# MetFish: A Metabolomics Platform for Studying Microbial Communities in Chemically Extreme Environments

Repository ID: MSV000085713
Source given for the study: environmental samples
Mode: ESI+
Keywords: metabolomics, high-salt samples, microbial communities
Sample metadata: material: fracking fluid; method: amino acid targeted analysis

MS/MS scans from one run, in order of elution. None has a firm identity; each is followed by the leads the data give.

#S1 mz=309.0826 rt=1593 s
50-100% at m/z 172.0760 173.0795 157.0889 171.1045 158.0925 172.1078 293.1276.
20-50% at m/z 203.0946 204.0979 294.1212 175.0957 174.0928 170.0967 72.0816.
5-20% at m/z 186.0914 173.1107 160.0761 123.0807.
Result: Low-mass fragments fit 72.0816 C4H10N+.

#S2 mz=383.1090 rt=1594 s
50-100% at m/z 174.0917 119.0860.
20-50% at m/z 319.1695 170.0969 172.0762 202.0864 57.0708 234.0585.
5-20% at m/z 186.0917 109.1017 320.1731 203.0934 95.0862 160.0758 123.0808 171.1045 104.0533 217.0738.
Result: Low-mass fragments fit 119.0860 C9H11+, 109.1017 C8H13+, 95.0862 C7H11+, 57.0708 C4H9+.

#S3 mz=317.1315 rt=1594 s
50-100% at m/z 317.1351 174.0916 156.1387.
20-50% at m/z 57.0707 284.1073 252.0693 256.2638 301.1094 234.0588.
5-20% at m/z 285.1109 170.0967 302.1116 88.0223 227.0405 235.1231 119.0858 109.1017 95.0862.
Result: Best ion formula, uncertain: C17H21N2O2S+. Another ion of the same compound would help confirm this. (p = 0.69).
Fragment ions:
- 317.1351 C17H21N2O2S+ precursor
- 234.0588 C12H12NO2S+ (loss of C5H9N)
- 227.0405 C13H9NOS+•
- 119.0858 C9H11+ (loss of C8H10N2O2S)
- 109.1017 C8H13+
- 95.0862 C7H11+
- 88.0223 C3H6NS+
- 57.0707 C4H9+

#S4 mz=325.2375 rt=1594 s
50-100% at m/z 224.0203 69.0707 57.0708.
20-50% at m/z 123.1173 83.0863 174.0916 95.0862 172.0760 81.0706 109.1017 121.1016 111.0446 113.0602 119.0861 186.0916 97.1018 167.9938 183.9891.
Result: Best ion formula, uncertain: C19H33O4+. (p = 0.81).
Fragment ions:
- 123.1173 C9H15+
- 121.1016 C9H13+
- 119.0861 C9H11+
- 113.0602 C6H9O2+
- 111.0446 C6H7O2+
- 109.1017 C8H13+
- 97.1018 C7H13+
- 95.0862 C7H11+
- 83.0863 C6H11+
- 81.0706 C6H9+
- 69.0707 C5H9+
- 57.0708 C4H9+

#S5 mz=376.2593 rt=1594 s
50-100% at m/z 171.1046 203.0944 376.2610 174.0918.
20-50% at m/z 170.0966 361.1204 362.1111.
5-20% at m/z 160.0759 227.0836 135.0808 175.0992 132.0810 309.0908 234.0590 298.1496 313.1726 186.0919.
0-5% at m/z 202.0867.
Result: [M+H]+ of C21H33N3O3, probably CC(C)(C)C(=O)Nc1cc(NC(=O)C(C)(C)C)cc(NC(=O)C(C)(C)C)c1. A better scan would help confirm this. (p = 0.71).
Candidates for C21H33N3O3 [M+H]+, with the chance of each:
- CC(C)(C)C(=O)Nc1cc(NC(=O)C(C)(C)C)cc(NC(=O)C(C)(C)C)c1: 0.71
- other: 0.29
Fragment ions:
- 376.2610 C21H34N3O3+ precursor
- 203.0944 C12H13NO2+•
- 186.0919 C12H12NO+ (loss of C9H22N2O2)
- 175.0992 C11H13NO+•
- 160.0759 C10H10NO+
- 135.0808 C9H11O+
- 132.0810 C9H10N+

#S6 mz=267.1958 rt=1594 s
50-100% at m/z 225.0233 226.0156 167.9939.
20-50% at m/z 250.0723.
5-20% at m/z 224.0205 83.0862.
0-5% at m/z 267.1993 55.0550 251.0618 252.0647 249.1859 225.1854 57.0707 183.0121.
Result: Best ion formula, uncertain: C16H27O3+. Another ion of the same compound would help confirm this. Some main peaks are unassigned, so the spectrum may be mixed.

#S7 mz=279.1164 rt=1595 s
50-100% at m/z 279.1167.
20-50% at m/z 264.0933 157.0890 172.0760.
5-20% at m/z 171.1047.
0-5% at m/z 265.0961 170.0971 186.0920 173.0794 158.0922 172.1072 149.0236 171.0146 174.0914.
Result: [M+H]+ of C14H18N2O2S; a weak lead is 5-(dimethylamino)-N,N-dimethylnaphthalene-1-sulfonamide, CN(C)c1cccc2c(S(=O)(=O)N(C)C)cccc12 or something close to it. Class: Naphthalenes. (p = 0.51).
Candidates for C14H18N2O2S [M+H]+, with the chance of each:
- 5-(dimethylamino)-N,N-dimethylnaphthalene-1-sulfonamide, CN(C)c1cccc2c(S(=O)(=O)N(C)C)cccc12: 0.18
- 5-(dimethylamino)-N-ethylnaphthalene-1-sulfonamide, CCNS(=O)(=O)c1cccc2c(N(C)C)cccc12: 0.18
- other: 0.64
Fragment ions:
- 279.1167 C14H19N2O2S+ precursor
- 264.0933 C13H16N2O2S+•
- 186.0920 C12H12NO+ (loss of C2H7NOS)
- 172.0760 C11H10NO+ (loss of C3H9NOS)
- 157.0890 C11H11N+•

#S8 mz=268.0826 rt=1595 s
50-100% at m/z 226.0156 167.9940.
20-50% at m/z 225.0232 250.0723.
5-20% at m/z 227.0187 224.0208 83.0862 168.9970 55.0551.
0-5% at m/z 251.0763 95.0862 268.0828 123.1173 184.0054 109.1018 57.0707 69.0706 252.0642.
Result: Ion C13H18NOS2+, likely [M+H]+ of C13H17NOS2; structure open. Some main peaks are unassigned, so the spectrum may be mixed.
